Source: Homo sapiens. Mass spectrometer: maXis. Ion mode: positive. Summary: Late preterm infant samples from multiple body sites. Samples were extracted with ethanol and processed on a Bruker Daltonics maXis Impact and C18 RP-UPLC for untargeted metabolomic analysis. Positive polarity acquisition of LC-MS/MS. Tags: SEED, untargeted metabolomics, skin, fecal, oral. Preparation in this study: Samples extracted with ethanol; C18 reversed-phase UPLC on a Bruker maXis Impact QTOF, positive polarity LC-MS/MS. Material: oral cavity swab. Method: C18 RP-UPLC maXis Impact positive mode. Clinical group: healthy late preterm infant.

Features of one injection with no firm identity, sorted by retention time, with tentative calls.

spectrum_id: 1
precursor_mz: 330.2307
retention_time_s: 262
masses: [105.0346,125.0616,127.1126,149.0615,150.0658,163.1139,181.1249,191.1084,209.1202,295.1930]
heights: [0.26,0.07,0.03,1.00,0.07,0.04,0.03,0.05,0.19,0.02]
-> Ion C17H32NO5+, likely [M+NH4]+ of C17H28O5; structure open. A better scan would help confirm this.
Annotated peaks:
- m/z 149.0615 C9H9O2+
- m/z 125.0616 C7H9O2+
- m/z 105.0346 C7H5O+

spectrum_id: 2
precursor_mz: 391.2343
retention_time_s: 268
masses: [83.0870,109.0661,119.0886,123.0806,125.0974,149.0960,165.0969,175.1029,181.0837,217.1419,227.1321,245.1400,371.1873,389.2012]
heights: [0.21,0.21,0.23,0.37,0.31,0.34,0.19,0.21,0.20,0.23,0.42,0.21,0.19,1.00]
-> Tentative composition C19H35O8+. A better scan would help confirm this.

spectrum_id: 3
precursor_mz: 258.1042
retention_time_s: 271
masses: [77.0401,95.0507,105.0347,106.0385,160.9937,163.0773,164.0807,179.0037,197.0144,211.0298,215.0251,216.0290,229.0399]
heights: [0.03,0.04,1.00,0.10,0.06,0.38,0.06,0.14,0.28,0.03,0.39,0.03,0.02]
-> Reads as calcium adduct ion (CaC10H20NO4+).

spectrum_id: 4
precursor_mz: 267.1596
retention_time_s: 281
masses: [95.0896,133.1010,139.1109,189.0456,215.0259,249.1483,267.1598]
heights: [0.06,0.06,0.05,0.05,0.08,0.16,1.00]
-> Tentative composition C15H23O4+.
Candidates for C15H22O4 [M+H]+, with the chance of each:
- Sambucinol, CC1=CC23OC4C(O)CC(C)(C4(CO)O2)C3(C)CC1 0.20
- Tsugicoline A, CC1(C)CC2C(O)C(CO)=C3C(=O)C(O)C3(C)C2C1 0.04
- not listed 0.76
Annotated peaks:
- m/z 267.1598 precursor
- m/z 249.1483 C15H21O3+ (H2O lost)
- m/z 139.1109 C9H15O+
- m/z 133.1010 C10H13+

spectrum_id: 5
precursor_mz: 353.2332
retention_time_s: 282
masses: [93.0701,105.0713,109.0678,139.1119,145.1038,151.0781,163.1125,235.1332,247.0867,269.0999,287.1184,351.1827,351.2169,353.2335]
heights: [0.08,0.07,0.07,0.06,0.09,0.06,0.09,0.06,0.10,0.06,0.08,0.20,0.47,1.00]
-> Tentative composition C20H33O5+.

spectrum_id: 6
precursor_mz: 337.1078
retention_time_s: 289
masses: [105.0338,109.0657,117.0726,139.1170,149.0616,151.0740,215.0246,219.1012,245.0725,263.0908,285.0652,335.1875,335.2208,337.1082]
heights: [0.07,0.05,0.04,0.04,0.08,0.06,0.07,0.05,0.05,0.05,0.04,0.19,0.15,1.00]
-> Tentative composition C18H18NaO5+. A better scan would help confirm this.

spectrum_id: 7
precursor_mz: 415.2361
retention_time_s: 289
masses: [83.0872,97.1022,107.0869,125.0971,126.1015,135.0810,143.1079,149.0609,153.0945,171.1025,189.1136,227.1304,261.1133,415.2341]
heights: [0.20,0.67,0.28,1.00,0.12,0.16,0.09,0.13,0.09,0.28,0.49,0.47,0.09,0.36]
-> Tentative composition C21H35O8+.
Annotated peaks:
- m/z 415.2341 precursor
- m/z 227.1304 C12H19O4+
- m/z 189.1136 C9H17O4+
- m/z 171.1025 C9H15O3+
- m/z 149.0609 C9H9O2+
- m/z 143.1079 C8H15O2+
- m/z 135.0810 C9H11O+
- m/z 125.0971 C8H13O+
- m/z 107.0869 C8H11+
- m/z 97.1022 C7H13+
- m/z 83.0872 C6H11+

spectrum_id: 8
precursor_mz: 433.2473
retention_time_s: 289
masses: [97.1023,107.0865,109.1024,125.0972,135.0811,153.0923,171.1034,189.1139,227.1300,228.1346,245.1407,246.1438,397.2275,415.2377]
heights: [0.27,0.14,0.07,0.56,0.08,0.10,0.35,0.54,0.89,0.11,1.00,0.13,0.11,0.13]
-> Reads as magnesium adduct ion (MgC18H39N3O5S+).

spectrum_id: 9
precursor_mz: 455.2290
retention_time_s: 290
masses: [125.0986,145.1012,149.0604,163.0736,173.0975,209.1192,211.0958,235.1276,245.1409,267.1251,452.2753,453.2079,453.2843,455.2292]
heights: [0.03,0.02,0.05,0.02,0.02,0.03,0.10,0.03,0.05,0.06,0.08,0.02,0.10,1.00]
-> Tentative composition C21H36NaO9+. This ion alone may not settle the call.
Annotated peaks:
- m/z 455.2292 precursor
- m/z 267.1251 C14H19O5+
- m/z 245.1409 C12H21O5+
- m/z 209.1192 C12H17O3+
- m/z 173.0975 C12H13O+
- m/z 163.0736 C8H12NaO2+
- m/z 149.0604 C9H9O2+

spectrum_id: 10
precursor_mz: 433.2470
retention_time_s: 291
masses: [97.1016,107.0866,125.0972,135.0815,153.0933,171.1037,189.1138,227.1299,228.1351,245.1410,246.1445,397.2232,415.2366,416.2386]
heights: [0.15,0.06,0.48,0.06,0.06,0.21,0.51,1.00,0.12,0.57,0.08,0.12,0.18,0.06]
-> Reads as magnesium adduct ion (MgC18H39N3O5S+).

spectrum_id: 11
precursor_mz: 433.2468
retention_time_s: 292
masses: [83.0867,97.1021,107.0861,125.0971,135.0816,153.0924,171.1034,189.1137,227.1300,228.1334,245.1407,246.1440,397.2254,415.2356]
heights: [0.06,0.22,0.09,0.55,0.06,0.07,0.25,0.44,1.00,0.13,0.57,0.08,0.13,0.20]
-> Reads as magnesium adduct ion (MgC18H39N3O5S+).

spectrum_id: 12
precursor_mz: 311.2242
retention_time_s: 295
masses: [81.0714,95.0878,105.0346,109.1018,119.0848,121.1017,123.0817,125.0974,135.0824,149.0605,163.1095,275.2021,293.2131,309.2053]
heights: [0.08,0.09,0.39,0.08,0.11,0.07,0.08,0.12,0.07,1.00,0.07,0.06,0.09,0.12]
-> Tentative composition C18H31O4+.
Annotated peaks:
- m/z 293.2131 C18H29O3+ (H2O lost)
- m/z 275.2021 C18H27O2+ (2 H2O lost)
- m/z 149.0605 C9H9O2+
- m/z 135.0824 C9H11O+
- m/z 125.0974 C8H13O+
- m/z 123.0817 C8H11O+
- m/z 121.1017 C9H13+
- m/z 119.0848 C9H11+
- m/z 109.1018 C8H13+
- m/z 105.0346 C7H5O+
- m/z 95.0878 C7H11+
- m/z 81.0714 C6H9+

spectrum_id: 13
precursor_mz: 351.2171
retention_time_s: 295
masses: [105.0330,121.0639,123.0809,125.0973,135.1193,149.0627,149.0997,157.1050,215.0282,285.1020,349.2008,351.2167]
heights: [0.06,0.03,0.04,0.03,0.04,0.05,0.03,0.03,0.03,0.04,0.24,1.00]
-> The ion is C20H31O5+. A better scan would help confirm this.

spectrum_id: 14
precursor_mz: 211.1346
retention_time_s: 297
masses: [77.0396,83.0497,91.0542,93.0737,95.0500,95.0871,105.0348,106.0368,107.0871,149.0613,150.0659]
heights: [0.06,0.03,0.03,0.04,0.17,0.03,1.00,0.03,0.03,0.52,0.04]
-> Tentative composition C12H19O3+. A better scan would help confirm this.
Annotated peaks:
- m/z 149.0613 C9H9O2+ (C3H10O lost)
- m/z 105.0348 C7H5O+
- m/z 95.0500 C6H7O+
- m/z 77.0396 C6H5+

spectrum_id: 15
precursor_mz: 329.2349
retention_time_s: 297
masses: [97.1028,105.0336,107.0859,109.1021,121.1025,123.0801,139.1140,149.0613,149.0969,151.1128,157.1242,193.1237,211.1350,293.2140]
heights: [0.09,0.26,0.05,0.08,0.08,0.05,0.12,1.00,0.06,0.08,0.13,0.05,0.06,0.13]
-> A weak lead: FA 18:2;O3, C18H32O5, [M+H]+.
Annotated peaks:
- m/z 293.2140 C18H29O3+ (2 H2O lost)
- m/z 211.1350 C12H19O3+
- m/z 157.1242 C9H17O2+
- m/z 151.1128 C10H15O+
- m/z 149.0969 C10H13O+
- m/z 149.0613 C9H9O2+
- m/z 139.1140 C9H15O+
- m/z 123.0801 C8H11O+
- m/z 121.1025 C9H13+
- m/z 109.1021 C8H13+
- m/z 107.0859 C8H11+
- m/z 105.0336 C7H5O+
- m/z 97.1028 C7H13+

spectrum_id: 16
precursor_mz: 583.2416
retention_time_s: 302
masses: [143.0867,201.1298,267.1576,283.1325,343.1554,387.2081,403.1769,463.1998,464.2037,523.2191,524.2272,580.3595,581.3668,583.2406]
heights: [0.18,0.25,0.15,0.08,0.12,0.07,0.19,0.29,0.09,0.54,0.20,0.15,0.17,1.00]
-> Tentative composition C26H40NaO13+.
Annotated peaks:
- m/z 583.2406 precursor
- m/z 403.1769 C20H28NaO7+
- m/z 343.1554 C18H24NaO5+
- m/z 201.1298 C14H17O+
- m/z 143.0867 C11H11+

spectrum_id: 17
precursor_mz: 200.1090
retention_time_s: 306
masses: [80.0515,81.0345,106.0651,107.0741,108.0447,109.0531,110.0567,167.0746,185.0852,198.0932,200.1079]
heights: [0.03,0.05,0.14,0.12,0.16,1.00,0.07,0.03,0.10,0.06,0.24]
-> Tentatively 3-(4-methylanilino)phenol, Cc1ccc(Nc2cccc(O)c2)cc1 or a related isomer (C13H13NO, [M+H]+). Class: Benzene and substituted derivatives.
Annotated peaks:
- m/z 200.1079 precursor
- m/z 108.0447 C6H6NO+ (C7H8 lost)
- m/z 106.0651 C7H8N+ (C6H6O lost)
- m/z 81.0345 C5H5O+

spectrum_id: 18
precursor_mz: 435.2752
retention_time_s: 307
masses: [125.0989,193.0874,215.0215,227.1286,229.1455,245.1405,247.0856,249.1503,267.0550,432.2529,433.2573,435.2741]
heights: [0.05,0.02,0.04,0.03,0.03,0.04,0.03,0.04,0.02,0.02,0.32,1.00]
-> Tentative composition C23H40NaO6+. This ion alone may not settle the call.

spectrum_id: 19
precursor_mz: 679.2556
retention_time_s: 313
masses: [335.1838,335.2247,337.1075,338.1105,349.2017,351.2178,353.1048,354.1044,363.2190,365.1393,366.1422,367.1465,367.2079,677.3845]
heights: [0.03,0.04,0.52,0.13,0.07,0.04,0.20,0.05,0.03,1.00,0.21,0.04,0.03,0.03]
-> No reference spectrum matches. Tentative formulas, best first: C33H43O15+ 0.19; C40H39O10+ 0.11.

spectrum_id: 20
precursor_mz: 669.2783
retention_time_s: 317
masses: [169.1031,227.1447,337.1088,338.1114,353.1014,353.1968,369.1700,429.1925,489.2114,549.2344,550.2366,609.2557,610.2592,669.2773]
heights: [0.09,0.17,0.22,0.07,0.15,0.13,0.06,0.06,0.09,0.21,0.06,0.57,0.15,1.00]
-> Tentative composition C30H46NaO15+.
Annotated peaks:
- m/z 669.2773 precursor
- m/z 489.2114 C24H34NaO9+
- m/z 429.1925 C22H30NaO7+
- m/z 369.1700 C20H26NaO5+
- m/z 227.1447 C16H19O+
- m/z 169.1031 C13H13+

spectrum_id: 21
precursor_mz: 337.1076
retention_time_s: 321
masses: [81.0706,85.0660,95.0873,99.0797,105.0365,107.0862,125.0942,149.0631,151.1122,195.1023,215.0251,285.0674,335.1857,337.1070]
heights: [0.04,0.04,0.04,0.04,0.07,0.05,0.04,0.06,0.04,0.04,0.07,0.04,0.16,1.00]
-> Tentative composition C18H18NaO5+. A better scan would help confirm this.

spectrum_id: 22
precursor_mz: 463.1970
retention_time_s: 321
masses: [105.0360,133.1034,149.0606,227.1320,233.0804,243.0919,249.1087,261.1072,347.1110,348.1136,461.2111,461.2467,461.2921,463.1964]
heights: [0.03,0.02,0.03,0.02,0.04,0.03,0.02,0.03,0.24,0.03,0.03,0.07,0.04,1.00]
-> Tentative composition C22H32NaO9+. A better scan would help confirm this.
Annotated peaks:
- m/z 463.1964 precursor
- m/z 347.1110 C16H20NaO7+
- m/z 249.1087 C12H18NaO4+
- m/z 149.0606 C9H9O2+
- m/z 133.1034 C10H13+

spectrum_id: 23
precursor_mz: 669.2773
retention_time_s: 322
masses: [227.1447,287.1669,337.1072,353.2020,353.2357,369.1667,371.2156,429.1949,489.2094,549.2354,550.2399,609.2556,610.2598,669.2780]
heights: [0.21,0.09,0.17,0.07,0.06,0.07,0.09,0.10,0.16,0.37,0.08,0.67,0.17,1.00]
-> Ion C30H46NaO15+, likely [M+Na]+ of C30H46O15; structure open. A better scan would help confirm this.
Annotated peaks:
- m/z 669.2780 precursor
- m/z 489.2094 C24H34NaO9+
- m/z 369.1667 C20H26NaO5+
- m/z 353.2357 C20H33O5+
- m/z 287.1669 C18H23O3+
- m/z 227.1447 C16H19O+

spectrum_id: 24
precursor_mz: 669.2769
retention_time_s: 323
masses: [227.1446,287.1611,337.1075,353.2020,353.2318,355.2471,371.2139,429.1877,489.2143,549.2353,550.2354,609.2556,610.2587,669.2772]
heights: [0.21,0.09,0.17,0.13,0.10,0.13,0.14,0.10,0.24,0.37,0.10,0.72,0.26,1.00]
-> Ion C30H46NaO15+, likely [M+Na]+ of C30H46O15; structure open.
Annotated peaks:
- m/z 669.2772 precursor
- m/z 489.2143 C24H34NaO9+
- m/z 429.1877 C22H30NaO7+
- m/z 287.1611 C16H24NaO3+
- m/z 227.1446 C16H19O+

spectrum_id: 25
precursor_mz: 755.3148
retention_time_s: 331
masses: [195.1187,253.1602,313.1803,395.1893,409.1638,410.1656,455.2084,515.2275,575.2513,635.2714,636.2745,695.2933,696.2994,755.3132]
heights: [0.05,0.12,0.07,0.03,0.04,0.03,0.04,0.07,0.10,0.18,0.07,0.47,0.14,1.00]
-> Tentative composition C34H52NaO17+.
Annotated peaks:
- m/z 755.3132 precursor
- m/z 195.1187 C15H15+

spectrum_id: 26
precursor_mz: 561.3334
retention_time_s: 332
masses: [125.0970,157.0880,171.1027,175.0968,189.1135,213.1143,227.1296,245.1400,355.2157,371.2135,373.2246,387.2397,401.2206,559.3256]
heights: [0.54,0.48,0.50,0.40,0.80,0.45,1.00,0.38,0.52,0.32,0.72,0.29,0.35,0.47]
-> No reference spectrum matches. Tentative formulas, best first: C34H45N2O5+ 0.18.

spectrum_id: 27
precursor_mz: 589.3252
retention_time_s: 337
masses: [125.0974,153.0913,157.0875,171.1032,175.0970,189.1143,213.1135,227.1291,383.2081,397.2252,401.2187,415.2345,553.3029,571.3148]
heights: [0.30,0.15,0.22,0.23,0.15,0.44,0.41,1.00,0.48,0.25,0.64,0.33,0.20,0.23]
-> Tentative composition C29H49O12+. This ion alone may not settle the call.
Annotated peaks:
- m/z 571.3148 C29H47O11+ (H2O lost)
- m/z 553.3029 C29H45O10+ (2 H2O lost)
- m/z 415.2345 C21H35O8+
- m/z 401.2187 C20H33O8+
- m/z 397.2252 C21H33O7+
- m/z 383.2081 C20H31O7+
- m/z 227.1291 C12H19O4+
- m/z 213.1135 C11H17O4+
- m/z 189.1143 C9H17O4+
- m/z 175.0970 C8H15O4+
- m/z 171.1032 C9H15O3+
- m/z 157.0875 C8H13O3+
- m/z 153.0913 C9H13O2+
- m/z 125.0974 C8H13O+

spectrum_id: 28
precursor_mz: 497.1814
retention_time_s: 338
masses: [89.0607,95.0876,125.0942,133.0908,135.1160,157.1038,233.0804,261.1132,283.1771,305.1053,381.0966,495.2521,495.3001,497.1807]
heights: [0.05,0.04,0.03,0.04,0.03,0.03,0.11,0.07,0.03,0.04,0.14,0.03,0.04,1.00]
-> Tentative composition C25H30NaO9+. A better scan would help confirm this.
Annotated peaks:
- m/z 497.1807 precursor
- m/z 381.0966 C19H18NaO7+
- m/z 305.1053 C16H17O6+
- m/z 125.0942 C6H14NaO+
- m/z 95.0876 C7H11+
- m/z 89.0607 C4H9O2+

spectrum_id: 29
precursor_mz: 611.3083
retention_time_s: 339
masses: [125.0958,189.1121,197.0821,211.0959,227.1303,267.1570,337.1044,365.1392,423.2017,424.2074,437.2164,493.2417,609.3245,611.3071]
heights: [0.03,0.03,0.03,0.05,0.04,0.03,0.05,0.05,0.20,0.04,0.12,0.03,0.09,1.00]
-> Tentative composition C29H48NaO12+.
Annotated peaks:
- m/z 611.3071 precursor
- m/z 365.1392 C13H26NaO10+
- m/z 227.1303 C12H19O4+
- m/z 197.0821 C10H13O4+
- m/z 189.1121 C9H17O4+
